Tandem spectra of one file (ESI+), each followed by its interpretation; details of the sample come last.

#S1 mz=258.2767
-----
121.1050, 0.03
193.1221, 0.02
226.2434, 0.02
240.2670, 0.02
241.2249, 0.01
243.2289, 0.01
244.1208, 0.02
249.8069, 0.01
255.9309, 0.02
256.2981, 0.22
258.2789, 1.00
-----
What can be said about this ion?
Best ion formula, uncertain: C16H36NO+. This scan alone may not settle the call. RT 5.7 min.

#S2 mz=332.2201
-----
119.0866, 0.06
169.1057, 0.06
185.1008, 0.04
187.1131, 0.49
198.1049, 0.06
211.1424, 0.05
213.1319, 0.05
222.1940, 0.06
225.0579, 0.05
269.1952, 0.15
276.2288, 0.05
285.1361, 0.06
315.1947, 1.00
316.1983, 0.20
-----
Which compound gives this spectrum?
Tentatively CC(C)c1ccc2c(c1)C(=O)CC1C(C)(C(=O)O)CCCC21C (C20H26O3, [M+NH4]+). RT 5.7 min.
Assigned peaks: 315.1947 C20H27O3+ loss of NH3; 276.2288 C18H30NO+ loss of C2O2; 187.1131 C13H15O+; 119.0866 C9H11+
Ranked candidates for C20H26O3 [M+NH4]+: 0.56 CC(C)c1ccc2c(c1)C(=O)CC1C(C)(C(=O)O)CCCC21C; 0.08 CC(C)c1ccc2c(c1)C(=O)CC1C(C)(OC=O)CCCC21C; 0.06 CC(C)c1cc2c(cc1O)C1(C)CCCC3(C)C(=O)OC(C2)C31; 0.05 CC(C)c1ccc2c(c1)CC(=O)C1C(C)(C(=O)O)CCCC21C; 0.05 CC(C)c1ccc2c(c1)C(=O)CC1(C)C(C(=O)O)CCCC21C; 0.20 other

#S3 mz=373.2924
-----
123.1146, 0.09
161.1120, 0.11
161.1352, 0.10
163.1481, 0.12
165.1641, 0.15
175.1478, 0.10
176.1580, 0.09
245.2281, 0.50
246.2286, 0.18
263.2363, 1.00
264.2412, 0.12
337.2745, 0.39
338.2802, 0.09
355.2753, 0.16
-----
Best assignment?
Best ion formula, uncertain: C21H41O5+. Another ion of the same compound would help confirm this. RT 5.7 min.
Assigned peaks: 337.2745 C21H37O3+ loss of 2 H2O; 263.2363 C18H31O+; 245.2281 C18H29+; 175.1478 C13H19+; 165.1641 C12H21+; 163.1481 C12H19+

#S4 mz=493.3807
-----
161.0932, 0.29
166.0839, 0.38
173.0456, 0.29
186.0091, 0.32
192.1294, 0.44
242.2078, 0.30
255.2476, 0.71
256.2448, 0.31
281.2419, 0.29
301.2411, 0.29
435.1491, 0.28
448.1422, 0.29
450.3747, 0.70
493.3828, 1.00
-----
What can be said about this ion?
Mass differences fit HNCO to 450.3747. RT 5.8 min.

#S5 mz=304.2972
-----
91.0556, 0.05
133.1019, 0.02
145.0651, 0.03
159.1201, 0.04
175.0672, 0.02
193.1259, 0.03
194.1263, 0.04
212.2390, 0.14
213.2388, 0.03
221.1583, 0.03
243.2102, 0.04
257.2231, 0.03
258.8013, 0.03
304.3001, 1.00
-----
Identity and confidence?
Best ion formula, uncertain: C21H38N+. RT 5.8 min.

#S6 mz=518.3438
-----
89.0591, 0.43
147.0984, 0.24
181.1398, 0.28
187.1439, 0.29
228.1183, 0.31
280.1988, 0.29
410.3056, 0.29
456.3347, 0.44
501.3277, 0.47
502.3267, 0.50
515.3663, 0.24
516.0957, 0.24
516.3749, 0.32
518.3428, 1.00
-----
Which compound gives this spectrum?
Best ion formula, uncertain: C30H48NO6+. Another ion of the same compound would help confirm this. RT 5.9 min.

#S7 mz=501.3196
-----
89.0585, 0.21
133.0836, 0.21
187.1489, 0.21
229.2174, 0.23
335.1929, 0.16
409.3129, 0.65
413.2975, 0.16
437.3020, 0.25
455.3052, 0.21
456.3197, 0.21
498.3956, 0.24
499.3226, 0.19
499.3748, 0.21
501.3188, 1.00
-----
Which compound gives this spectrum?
Best ion formula, uncertain: C30H45O6+. RT 5.9 min.

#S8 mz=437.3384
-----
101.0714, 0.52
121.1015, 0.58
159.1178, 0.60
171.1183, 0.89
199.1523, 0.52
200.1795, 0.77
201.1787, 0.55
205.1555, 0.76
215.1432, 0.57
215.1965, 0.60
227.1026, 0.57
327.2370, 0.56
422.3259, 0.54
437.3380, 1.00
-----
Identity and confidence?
Best ion formula, uncertain: C30H45O2+. This scan alone may not settle the call. Much of the strong signal is not assigned to this ion. RT 5.9 min.

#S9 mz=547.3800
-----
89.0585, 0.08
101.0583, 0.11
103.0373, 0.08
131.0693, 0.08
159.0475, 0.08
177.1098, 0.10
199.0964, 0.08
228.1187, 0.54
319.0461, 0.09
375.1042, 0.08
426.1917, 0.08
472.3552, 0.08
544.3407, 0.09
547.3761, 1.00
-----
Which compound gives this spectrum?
By mass alone: 103.0373 C4H7O3+, 89.0585 C4H9O2+. RT 5.9 min.

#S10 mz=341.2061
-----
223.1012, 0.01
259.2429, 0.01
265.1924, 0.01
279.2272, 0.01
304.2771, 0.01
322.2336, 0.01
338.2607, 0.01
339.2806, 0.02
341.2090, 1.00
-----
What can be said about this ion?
Best ion formula, uncertain: C20H30NaO3+. This scan alone may not settle the call. RT 6.0 min.

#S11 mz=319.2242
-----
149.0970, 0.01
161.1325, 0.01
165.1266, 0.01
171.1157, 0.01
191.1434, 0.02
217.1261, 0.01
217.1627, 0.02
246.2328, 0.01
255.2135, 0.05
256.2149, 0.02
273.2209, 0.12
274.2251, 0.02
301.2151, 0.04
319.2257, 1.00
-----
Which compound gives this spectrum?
Likely formula C20H30O3 ([M+H]+, ion C20H31O3+). RT 6.0 min.
Assigned peaks: 319.2257 C20H31O3+ precursor; 301.2151 C20H29O2+ loss of H2O; 273.2209 C19H29O+ loss of CH2O2; 191.1434 C13H19O+; 171.1157 C13H15+; 165.1266 C11H17O+; 161.1325 C12H17+; 149.0970 C10H13O+

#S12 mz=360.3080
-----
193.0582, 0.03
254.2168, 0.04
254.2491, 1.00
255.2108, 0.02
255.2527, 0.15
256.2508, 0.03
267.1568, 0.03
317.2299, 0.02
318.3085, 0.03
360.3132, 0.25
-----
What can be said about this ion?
Likely formula C20H41NO4 ([M+H]+, ion C20H42NO4+). RT 6.1 min.
Assigned peaks: 360.3132 C20H42NO4+ precursor; 254.2491 C16H32NO+
Ranked candidates for C20H41NO4 [M+H]+: 0.16 CCCCCCCCCCCCCC(=O)NCCOCCOCCO (in silico); 0.84 other

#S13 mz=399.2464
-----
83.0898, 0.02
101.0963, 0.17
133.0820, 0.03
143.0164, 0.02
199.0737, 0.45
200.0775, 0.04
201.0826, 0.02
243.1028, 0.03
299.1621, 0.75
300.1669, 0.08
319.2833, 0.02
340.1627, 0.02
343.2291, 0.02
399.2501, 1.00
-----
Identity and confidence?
[M+H]+ of C18H39O7P; a weak lead is Tri(butoxyethyl)phosphate, CCCCOCCOP(=O)(OCCOCCCC)OCCOCCCC or something close to it. RT 6.2 min.
Assigned peaks: 399.2501 C18H40O7P+ precursor; 299.1621 C12H28O6P+; 101.0963 C6H13O+
Ranked candidates for C18H39O7P [M+H]+: 0.19 Tri(butoxyethyl)phosphate, CCCCOCCOP(=O)(OCCOCCCC)OCCOCCCC; 0.81 other

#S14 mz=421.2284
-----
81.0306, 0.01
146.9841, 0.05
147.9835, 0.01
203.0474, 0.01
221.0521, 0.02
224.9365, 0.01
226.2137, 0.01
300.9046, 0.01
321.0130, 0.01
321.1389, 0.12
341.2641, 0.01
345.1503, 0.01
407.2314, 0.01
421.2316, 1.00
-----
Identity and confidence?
Tentatively Tri(butoxyethyl)phosphate, CCCCOCCOP(=O)(OCCOCCCC)OCCOCCCC (C18H39O7P, [M+Na]+). RT 6.2 min.

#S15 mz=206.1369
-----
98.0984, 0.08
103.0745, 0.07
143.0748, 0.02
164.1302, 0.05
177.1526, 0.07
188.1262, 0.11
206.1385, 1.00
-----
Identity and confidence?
Best ion formula, uncertain: C9H20NO4+. This scan alone may not settle the call. RT 6.2 min.

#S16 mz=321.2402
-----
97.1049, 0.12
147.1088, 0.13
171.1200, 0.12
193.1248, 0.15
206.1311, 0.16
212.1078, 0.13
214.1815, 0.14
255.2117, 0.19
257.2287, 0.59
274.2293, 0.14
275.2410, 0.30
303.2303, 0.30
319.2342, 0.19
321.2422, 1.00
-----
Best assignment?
Best ion formula, uncertain: C20H33O3+. RT 6.2 min.

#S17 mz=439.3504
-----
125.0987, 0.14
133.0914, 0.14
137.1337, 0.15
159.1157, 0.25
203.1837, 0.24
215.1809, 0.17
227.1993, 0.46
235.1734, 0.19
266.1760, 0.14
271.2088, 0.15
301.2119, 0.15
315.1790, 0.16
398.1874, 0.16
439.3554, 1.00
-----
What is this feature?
By mass alone: 137.1337 C10H17+. RT 6.2 min.

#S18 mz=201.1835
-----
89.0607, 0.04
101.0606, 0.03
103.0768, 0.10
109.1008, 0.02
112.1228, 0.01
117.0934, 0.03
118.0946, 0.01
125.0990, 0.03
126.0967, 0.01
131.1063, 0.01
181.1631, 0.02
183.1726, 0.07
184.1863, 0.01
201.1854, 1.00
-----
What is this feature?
Best ion formula, uncertain: C12H25O2+. RT 6.3 min.
Assigned peaks: 201.1854 C12H25O2+ precursor; 183.1726 C12H23O+ loss of H2O; 131.1063 C7H15O2+ loss of C5H10; 109.1008 C8H13+ loss of C4H12O2; 103.0768 C5H11O2+ loss of C7H14; 101.0606 C5H9O2+
Ranked candidates for C12H24O2 [M+H]+: 0.24 Decyl acetate, CCCCCCCCCCOC(C)=O; 0.10 Dodecanoic acid, CCCCCCCCCCCC(=O)O; 0.08 Methyl undecanoate, CCCCCCCCCCC(=O)OC; 0.58 other

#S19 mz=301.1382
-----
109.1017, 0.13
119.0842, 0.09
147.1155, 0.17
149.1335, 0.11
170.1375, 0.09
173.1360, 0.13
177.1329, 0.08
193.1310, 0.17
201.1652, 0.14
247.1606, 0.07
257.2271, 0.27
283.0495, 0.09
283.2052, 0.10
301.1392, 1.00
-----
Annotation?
Ion formula C16H22NaO4+; adduct and structure open. Another ion of the same compound would help confirm this. RT 6.4 min.

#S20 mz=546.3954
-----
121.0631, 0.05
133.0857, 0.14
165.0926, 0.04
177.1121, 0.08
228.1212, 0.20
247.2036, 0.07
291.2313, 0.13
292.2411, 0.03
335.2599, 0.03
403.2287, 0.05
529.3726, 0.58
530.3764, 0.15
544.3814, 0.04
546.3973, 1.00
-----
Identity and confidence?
Ion formula C29H56NO8+; adduct and structure open. This scan alone may not settle the call. RT 6.5 min.
Assigned peaks: 546.3973 C29H56NO8+ precursor; 529.3726 C29H53O8+ loss of NH3; 403.2287 C20H35O8+; 291.2313 C19H31O2+; 247.2036 C17H27O+; 228.1212 C11H18NO4+; 165.0926 C10H13O2+; 121.0631 C8H9O+

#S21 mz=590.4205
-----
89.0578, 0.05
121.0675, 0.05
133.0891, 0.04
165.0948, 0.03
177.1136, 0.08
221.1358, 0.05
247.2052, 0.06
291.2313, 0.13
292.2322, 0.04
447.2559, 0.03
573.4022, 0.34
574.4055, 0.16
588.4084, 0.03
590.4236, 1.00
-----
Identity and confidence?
Likely formula C31H56O9 ([M+NH4]+, ion C31H60NO9+). This scan alone may not settle the call. RT 6.6 min.
Assigned peaks: 590.4236 C31H60NO9+ precursor; 573.4022 C31H57O9+ loss of NH3; 447.2559 C22H39O9+; 291.2313 C19H31O2+; 247.2052 C17H27O+
Ranked candidates for C31H56O9 [M+NH4]+: 0.13 CCCCCCC(C)(C)c1ccc(OCCOCCOCCOCCOCCOCCOCCOCCO)cc1; 0.13 CCCCCCCCCc1ccc(OCCOCCOCCOCCOCCOCCOCCOCCO)cc1; 0.74 other

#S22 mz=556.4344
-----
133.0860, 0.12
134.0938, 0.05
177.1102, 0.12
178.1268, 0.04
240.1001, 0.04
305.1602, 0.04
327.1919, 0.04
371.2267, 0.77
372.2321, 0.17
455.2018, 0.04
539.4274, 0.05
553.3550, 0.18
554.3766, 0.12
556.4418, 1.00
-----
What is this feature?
Likely formula C28H58O9 ([M+NH4]+, ion C28H62NO9+). This scan alone may not settle the call. RT 6.6 min.
Assigned peaks: 556.4418 C28H62NO9+ precursor; 371.2267 C16H35O9+; 305.1602 C14H25O7+; 177.1102 C8H17O4+; 133.0860 C6H13O3+
Ranked candidates for C28H58O9 [M+NH4]+: 0.38 Octaethylene glycol monododecyl ether, CCCCCCCCCCCCOCCOCCOCCOCCOCCOCCOCCOCCO; 0.03 CCCCCCOCCOCCOCCOCCOCCOCCOCCOCCOCCCCCC; 0.59 other

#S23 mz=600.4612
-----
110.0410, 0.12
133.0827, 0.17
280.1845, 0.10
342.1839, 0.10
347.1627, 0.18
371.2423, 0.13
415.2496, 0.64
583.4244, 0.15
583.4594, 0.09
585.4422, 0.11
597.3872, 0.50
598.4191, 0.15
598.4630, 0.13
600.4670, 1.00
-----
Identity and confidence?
Best ion formula, uncertain: C30H66NO10+. This scan alone may not settle the call. RT 6.6 min.

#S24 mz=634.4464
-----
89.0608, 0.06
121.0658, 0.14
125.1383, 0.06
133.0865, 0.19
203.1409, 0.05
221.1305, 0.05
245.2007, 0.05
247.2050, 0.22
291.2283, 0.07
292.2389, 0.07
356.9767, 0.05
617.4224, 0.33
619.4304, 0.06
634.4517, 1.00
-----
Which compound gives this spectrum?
Tentatively Nonoxynol-9, CCCCCCCCCc1ccc(OCCOCCOCCOCCOCCOCCOCCOCCOCCO)cc1 (C33H60O10, [M+NH4]+). RT 6.6 min.
Assigned peaks: 634.4517 C33H64NO10+ precursor; 617.4224 C33H61O10+ loss of NH3; 291.2283 C19H31O2+; 247.2050 C17H27O+; 221.1305 C17H17+; 203.1409 C14H19O+; 133.0865 C6H13O3+; 121.0658 C8H9O+; 89.0608 C4H9O2+
Ranked candidates for C33H60O10 [M+NH4]+: 0.61 Nonoxynol-9, CCCCCCCCCc1ccc(OCCOCCOCCOCCOCCOCCOCCOCCOCCO)cc1; 0.39 other

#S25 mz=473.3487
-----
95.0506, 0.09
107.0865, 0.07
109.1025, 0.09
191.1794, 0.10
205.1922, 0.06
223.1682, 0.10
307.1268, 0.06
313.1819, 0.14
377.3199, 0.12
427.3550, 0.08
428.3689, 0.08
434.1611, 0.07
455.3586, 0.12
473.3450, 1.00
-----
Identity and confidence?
Best ion formula, uncertain: C24H50NaO7+. Another ion of the same compound would help confirm this. RT 6.6 min.

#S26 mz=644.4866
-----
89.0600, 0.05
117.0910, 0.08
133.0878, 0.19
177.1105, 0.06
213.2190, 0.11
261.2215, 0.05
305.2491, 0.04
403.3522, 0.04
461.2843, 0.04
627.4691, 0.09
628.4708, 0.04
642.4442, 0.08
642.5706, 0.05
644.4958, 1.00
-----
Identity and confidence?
Best ion formula, uncertain: C32H70NO11+. This scan alone may not settle the call. RT 6.6 min.
Assigned peaks: 644.4958 C32H70NO11+ precursor; 627.4691 C32H67O11+ loss of NH3; 305.2491 C20H33O2+; 261.2215 C18H29O+; 213.2190 C14H29O+; 177.1105 C8H17O4+; 117.0910 C6H13O2+; 89.0600 C4H9O2+

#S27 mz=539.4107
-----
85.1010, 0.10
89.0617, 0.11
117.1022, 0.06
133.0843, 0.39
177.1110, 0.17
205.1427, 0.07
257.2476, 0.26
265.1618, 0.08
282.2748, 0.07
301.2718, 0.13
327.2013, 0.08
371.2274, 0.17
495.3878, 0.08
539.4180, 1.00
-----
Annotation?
Likely formula C28H58O9 ([M+H]+, ion C28H59O9+). RT 6.7 min.
Assigned peaks: 539.4180 C28H59O9+ precursor; 495.3878 C26H55O8+ loss of C2H4O; 371.2274 C16H35O9+; 327.2013 C14H31O8+; 301.2718 C18H37O3+; 265.1618 C12H25O6+; 257.2476 C16H33O2+; 205.1427 C10H21O4+; 177.1110 C8H17O4+; 133.0843 C6H13O3+; 85.1010 C6H13+
Ranked candidates for C28H58O9 [M+H]+: 0.49 Octaethylene glycol monododecyl ether, CCCCCCCCCCCCOCCOCCOCCOCCOCCOCCOCCOCCO; 0.03 CC(C)CC(C)CC(CC(C)C)OCCOCCOCCOCCOCCOCCOCCOCCO; 0.48 other

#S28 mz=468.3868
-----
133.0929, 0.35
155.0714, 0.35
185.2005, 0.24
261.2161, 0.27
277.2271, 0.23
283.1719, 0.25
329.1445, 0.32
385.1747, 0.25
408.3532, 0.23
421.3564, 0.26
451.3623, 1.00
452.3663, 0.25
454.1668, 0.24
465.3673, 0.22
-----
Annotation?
Best ion formula, uncertain: C24H54NO7+. This scan alone may not settle the call. RT 6.7 min.

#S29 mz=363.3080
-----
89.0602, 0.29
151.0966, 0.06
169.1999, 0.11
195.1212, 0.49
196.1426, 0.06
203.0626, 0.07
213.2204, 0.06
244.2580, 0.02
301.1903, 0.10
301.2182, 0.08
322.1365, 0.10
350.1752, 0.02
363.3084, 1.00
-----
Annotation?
[M+H]+ of C20H42O5; a weak lead is 3,6,9,12-Tetraoxatetracosan-1-ol, CCCCCCCCCCCCOCCOCCOCCOCCO or something close to it. RT 6.7 min.
Assigned peaks: 363.3084 C20H43O5+ precursor; 213.2204 C14H29O+; 195.1212 C8H19O5+; 151.0966 C6H15O4+
Ranked candidates for C20H42O5 [M+H]+: 0.38 3,6,9,12-Tetraoxatetracosan-1-ol, CCCCCCCCCCCCOCCOCCOCCOCCO; 0.04 2-[2-[2-(2-dodecan-5-yloxyethoxy)ethoxy]ethoxy]ethanol, CCCCCCCC(CCCC)OCCOCCOCCOCCO; 0.04 2-[2-[2-[2-(3-methylundecoxy)ethoxy]ethoxy]ethoxy]ethanol, CCCCCCCCC(C)CCOCCOCCOCCOCCO; 0.04 2-[2-[2-[2-(2-methylundecoxy)ethoxy]ethoxy]ethoxy]ethanol, CCCCCCCCCC(C)COCCOCCOCCOCCO; 0.04 2-[2-[2-[2-(4-methylundecoxy)ethoxy]ethoxy]ethoxy]ethanol, CCCCCCCC(C)CCCOCCOCCOCCOCCO; 0.46 other

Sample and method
Organism: Homo sapiens
Instrument: maXis
Preparation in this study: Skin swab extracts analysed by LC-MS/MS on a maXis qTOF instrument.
Sample metadata: material: skin swab extract
Study: skin swabs
Tags: skin swabs, lesions
